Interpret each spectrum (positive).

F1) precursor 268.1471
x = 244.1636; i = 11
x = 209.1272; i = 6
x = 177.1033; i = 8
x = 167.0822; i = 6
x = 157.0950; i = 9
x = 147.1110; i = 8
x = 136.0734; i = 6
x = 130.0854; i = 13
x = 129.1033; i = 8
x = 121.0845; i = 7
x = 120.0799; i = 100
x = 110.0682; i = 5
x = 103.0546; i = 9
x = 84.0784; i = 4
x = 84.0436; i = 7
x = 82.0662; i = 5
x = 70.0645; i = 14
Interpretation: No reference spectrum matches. No confident formula. Low-mass fragments fit 147.1110 C6H15N2O2+, 103.0546 C8H7+, 70.0645 C4H8N+. Observed at 0.8 min.

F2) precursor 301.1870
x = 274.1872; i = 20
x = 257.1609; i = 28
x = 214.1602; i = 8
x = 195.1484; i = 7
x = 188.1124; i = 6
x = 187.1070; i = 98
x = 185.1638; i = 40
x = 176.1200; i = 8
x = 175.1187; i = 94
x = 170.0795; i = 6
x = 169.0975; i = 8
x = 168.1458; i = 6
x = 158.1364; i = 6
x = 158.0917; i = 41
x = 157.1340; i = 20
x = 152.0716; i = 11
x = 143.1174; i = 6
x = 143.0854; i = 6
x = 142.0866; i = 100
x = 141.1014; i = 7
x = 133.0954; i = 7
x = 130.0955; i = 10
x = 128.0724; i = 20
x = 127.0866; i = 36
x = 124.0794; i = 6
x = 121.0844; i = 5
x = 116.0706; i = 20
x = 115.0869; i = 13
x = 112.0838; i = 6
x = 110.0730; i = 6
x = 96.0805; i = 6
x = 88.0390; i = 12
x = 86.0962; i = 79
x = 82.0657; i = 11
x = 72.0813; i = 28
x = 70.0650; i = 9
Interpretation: Ion formula probably C13H25N4O4+. Estimated probability 0.54. Observed at 2.3 min.
Fragment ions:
70.0650 C4H8N+
72.0813 C4H10N+
82.0657 C5H8N+
86.0962 C5H12N+
88.0390 C3H6NO2+
96.0805 C6H10N+
115.0869 C5H11N2O+ (C8H14N2O3 lost)
116.0706 C5H10NO2+ (C8H15N3O2 lost)
127.0866 C6H11N2O+ (C7H14N2O3 lost)
133.0954 C5H13N2O2+ (C8H12N2O2 lost)
141.1014 C7H13N2O+ (C6H12N2O3 lost)
142.0866 C7H12NO2+ (C6H13N3O2 lost)
143.0854 C11H11+ (C2H14N4O4 lost)
143.1174 C7H15N2O+ (C6H10N2O3 lost)
157.1340 C8H17N2O+ (C5H8N2O3 lost)
158.0917 C6H12N3O2+ (C7H13NO2 lost)
169.0975 C8H13N2O2+ (C5H12N2O2 lost)
175.1187 C6H15N4O2+ (C7H10O2 lost)
185.1638 C10H21N2O+ (C3H4N2O3 lost)
187.1070 C8H15N2O3+ (C5H10N2O lost)
195.1484 C11H19N2O+ (C2H6N2O3 lost)
257.1609 C11H21N4O3+ (C2H4O lost)

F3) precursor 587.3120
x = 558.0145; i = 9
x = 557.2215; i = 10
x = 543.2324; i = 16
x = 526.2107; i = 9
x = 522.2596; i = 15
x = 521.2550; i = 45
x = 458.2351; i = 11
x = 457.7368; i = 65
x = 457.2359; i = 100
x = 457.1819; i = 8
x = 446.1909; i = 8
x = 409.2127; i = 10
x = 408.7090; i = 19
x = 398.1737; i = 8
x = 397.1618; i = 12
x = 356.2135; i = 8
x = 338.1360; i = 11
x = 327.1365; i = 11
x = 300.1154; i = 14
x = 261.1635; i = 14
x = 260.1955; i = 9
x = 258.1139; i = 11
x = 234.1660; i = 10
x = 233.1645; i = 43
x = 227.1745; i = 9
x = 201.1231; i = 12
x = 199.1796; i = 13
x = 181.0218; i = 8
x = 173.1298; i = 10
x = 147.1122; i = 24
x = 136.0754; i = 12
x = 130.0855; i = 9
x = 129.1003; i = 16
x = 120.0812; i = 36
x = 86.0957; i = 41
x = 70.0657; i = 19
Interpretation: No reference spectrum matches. No confident formula. Low-mass fragments fit 120.0812 C8H10N+, 86.0957 C5H12N+, 70.0657 C4H8N+. Commonly read as 120.0812 (phenylalanine immonium), 86.0957 (leucine or isoleucine immonium), 70.0657 (proline immonium), though other structures fit. Observed at 3.0 min.

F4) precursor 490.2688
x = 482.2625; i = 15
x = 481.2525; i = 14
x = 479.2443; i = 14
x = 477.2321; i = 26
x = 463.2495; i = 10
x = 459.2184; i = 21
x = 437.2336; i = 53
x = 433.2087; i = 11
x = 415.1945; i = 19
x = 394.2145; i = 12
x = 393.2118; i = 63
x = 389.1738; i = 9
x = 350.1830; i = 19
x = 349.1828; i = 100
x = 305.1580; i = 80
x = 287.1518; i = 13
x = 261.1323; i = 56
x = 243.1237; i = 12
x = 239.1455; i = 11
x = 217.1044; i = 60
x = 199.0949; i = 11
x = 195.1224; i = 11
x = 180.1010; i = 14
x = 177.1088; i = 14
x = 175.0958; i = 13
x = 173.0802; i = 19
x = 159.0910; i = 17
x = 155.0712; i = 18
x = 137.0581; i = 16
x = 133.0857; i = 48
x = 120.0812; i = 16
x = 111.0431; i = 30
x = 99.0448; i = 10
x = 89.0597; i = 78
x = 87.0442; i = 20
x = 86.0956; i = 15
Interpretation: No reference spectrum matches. No confident formula. Low-mass fragments fit 159.0910 C10H11N2+, 120.0812 C8H10N+, 99.0448 C5H7O2+, 89.0597 C4H9O2+, 87.0442 C4H7O2+, 86.0956 C5H12N+. Commonly read as 159.0910 (tryptophan immonium), 120.0812 (phenylalanine immonium), 89.0597 (polyethylene glycol unit), though other structures fit. Observed at 3.6 min.

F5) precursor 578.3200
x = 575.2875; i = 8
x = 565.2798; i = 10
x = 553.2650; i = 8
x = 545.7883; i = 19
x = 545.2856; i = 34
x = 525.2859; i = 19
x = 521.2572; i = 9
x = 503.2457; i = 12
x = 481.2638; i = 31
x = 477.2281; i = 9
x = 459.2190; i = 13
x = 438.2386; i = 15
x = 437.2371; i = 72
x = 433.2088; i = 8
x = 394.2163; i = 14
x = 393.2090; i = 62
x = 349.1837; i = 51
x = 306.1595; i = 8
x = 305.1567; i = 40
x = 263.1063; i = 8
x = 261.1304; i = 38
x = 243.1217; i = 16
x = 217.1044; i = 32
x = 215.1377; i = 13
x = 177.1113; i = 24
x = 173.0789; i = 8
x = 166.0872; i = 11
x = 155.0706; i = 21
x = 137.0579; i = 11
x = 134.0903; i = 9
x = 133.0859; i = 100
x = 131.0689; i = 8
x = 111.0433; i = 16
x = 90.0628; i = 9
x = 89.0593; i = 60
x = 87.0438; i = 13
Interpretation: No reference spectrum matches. No confident formula. Low-mass fragments fit 89.0593 C4H9O2+, 87.0438 C4H7O2+. Commonly read as 89.0593 (polyethylene glycol unit), though other structures fit. Observed at 3.7 min.

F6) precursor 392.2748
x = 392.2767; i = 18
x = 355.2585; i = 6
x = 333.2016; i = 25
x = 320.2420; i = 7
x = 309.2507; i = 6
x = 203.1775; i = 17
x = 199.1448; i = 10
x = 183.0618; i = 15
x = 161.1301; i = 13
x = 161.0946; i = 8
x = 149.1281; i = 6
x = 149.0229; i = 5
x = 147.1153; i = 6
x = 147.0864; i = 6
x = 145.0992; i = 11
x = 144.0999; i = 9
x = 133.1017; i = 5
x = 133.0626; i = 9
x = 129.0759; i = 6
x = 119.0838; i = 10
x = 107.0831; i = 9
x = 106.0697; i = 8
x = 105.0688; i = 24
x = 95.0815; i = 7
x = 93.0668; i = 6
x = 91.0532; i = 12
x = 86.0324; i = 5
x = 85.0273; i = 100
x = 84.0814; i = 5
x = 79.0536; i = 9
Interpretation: Ion formula probably C21H39NNaO4+. This ion alone may not settle the call. Estimated probability 0.84. Observed at 5.7 min.
Fragment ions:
79.0536 C6H7+
84.0814 C5H10N+
85.0273 C4H5O2+
91.0532 C7H7+
105.0688 C8H9+
133.0626 C7H10NaO+
133.1017 C10H13+
147.1153 C11H15+
161.0946 C11H13O+
183.0618 C7H12NaO4+
333.2016 C18H30NaO4+ (C3H9N lost)
392.2767 C21H39NNaO4+ (precursor)

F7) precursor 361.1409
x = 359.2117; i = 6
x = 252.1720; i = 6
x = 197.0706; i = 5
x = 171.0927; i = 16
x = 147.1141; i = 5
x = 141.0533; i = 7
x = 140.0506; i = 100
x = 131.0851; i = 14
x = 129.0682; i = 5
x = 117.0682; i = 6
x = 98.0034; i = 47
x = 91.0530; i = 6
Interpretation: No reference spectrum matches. No confident formula. Low-mass fragments fit 131.0851 C10H11+. Observed at 5.7 min.

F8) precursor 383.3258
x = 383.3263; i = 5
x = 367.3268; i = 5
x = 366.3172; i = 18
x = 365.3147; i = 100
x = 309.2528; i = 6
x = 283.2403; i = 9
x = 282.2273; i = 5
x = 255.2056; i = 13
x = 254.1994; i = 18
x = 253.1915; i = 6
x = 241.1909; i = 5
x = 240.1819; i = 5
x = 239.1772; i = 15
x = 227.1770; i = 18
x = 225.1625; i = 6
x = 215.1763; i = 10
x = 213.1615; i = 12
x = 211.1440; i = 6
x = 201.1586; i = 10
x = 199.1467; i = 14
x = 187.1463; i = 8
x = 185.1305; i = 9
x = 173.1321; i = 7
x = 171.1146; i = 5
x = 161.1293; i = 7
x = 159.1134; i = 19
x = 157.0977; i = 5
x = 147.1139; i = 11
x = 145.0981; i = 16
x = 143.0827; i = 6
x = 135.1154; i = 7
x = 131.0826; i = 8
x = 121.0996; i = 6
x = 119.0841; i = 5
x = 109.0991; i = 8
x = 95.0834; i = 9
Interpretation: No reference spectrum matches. Candidate ion formulas, none certain: C22H43N2O3+ (score 0.93, explains 54%). The first would be C22H42N2O3 as [M+H]+. Under C22H43N2O3+: assigned ions: 365.3147 C22H41N2O2+, 309.2528 C18H33N2O2+, 283.2403 C21H31+, 255.2056 C14H27N2O2+, 253.1915 C14H25N2O2+, 241.1909 C13H25N2O2+, 215.1763 C11H23N2O2+, 211.1440 C11H19N2O2+, 201.1586 C10H21N2O2+, 199.1467 C15H19+, 187.1463 C14H19+, 185.1305 C14H17+, 173.1321 C13H17+, 159.1134 C7H15N2O2+, 157.0977 C7H13N2O2+, 135.1154 C10H15+, 121.0996 C9H13+, 119.0841 C9H11+. Losses from the precursor: H2O to 365.3147. Observed at 6.0 min.

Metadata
Organism or sample type: Homo sapiens
Acquired on: maXis
Preparation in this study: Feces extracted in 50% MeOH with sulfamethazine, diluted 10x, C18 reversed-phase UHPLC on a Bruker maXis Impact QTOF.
Sample metadata: extract: 50% methanol; treatment: no buffer; method: C18 RP-UHPLC, Bruker maXis Impact; clinical group: HIV infection with opioid and methamphetamine addiction; material: feces
Dataset: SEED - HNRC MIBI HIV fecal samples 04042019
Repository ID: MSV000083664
